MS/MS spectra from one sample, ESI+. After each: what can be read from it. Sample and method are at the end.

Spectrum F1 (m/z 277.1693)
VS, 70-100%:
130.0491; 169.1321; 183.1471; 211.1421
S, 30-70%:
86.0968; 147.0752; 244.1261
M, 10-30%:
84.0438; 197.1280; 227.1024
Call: Low-mass fragments fit 86.0968 C5H12N+, 84.0438 C4H6NO+. RT = 3.1 min

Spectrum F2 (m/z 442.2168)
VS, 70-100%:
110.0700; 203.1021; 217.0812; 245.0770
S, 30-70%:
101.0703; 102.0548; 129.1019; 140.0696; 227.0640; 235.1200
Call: Low-mass fragments fit 102.0548 C4H8NO2+, 101.0703 C4H9N2O+. Candidate ion formulas, none certain: C20H32N3O8+ (96% of fragment height). RT = 3.1 min

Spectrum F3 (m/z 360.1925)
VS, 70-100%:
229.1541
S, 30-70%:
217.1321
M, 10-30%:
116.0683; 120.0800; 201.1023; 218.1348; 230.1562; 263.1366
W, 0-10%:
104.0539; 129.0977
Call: Ion formula probably C16H30N3O4S+. (p = 0.70). RT = 3.1 min.
Peak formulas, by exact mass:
  120.0800: C8H10N+
  217.1321: C13H17N2O+ (C3H13NO3S lost)
  229.1541: C11H21N2O3+ (C5H9NOS lost)
  263.1366: C14H19N2O3+ (C2H11NOS lost)
Chance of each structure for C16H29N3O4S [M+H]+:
  0.05 Met-Pro-Leu, CSCCC(N)C(=O)N1CCCC1C(=O)NC(CC(C)C)C(=O)O
  0.05 Met-Pro-Ile, CCC(C)C(NC(=O)C1CCCN1C(=O)C(N)CCSC)C(=O)O
  0.90 none of these

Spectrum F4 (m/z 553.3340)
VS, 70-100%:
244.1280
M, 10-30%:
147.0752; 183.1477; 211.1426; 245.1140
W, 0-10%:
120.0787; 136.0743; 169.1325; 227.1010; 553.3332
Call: Tentatively CC(C)CC(N)C(=O)N1CCCC1C(=O)NC(C(=O)N1CCCC1C(=O)NC(CCC(N)=O)C(=O)O)C(C)C or a related isomer (C26H44N6O7, [M+H]+). (p = 0.58). RT = 3.1 min.
Peak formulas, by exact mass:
  136.0743: C8H10NO+
  147.0752: C5H11N2O3+
  183.1477: C10H19N2O+
  211.1426: C11H19N2O2+
  244.1280: C10H18N3O4+
  553.3332: C26H45N6O7+ (precursor)
Chance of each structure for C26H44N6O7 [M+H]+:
  0.58 CC(C)CC(N)C(=O)N1CCCC1C(=O)NC(C(=O)N1CCCC1C(=O)NC(CCC(N)=O)C(=O)O)C(C)C
  0.05 CCC(C)C(N)C(=O)N1CCCC1C(=O)NC(C(=O)N1CCCC1C(=O)NC(CCC(N)=O)C(=O)O)C(C)C (in silico)
  0.37 none of these

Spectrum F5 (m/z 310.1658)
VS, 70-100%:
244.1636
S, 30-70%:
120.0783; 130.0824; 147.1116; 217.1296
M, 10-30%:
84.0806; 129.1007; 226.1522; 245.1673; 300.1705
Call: Low-mass fragments fit 84.0806 C5H10N+. RT = 3.2 min

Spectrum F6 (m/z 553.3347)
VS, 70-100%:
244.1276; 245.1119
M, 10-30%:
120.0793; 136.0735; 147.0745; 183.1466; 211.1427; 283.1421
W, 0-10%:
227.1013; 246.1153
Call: Tentatively CC(C)CC(N)C(=O)N1CCCC1C(=O)NC(C(=O)N1CCCC1C(=O)NC(CCC(N)=O)C(=O)O)C(C)C or a related isomer (C26H44N6O7, [M+H]+). (p = 0.58). RT = 3.2 min.
Peak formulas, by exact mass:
  120.0793: C8H10N+
  211.1427: C11H19N2O2+
  244.1276: C10H18N3O4+
  283.1421: C17H19N2O2+
Chance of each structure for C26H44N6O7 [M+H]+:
  0.58 CC(C)CC(N)C(=O)N1CCCC1C(=O)NC(C(=O)N1CCCC1C(=O)NC(CCC(N)=O)C(=O)O)C(C)C
  0.05 CCC(C)C(N)C(=O)N1CCCC1C(=O)NC(C(=O)N1CCCC1C(=O)NC(CCC(N)=O)C(=O)O)C(C)C (in silico)
  0.37 none of these

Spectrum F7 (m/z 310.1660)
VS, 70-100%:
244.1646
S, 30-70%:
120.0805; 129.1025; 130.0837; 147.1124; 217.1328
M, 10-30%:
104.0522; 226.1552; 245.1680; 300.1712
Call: Low-mass fragments fit 129.1025 C6H13N2O+, 120.0805 C8H10N+. RT = 3.2 min

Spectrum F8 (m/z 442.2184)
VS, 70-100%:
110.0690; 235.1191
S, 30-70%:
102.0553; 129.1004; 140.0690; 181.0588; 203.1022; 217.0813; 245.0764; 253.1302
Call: Low-mass fragments fit 102.0553 C4H8NO2+. RT = 3.2 min

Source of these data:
Species: Staphylococcus aureus
Instrument: impact
Run details: time: 3.00 h; method: positive polarity, MS2; medium: RPMI + 10% LB; strain: D592
Title: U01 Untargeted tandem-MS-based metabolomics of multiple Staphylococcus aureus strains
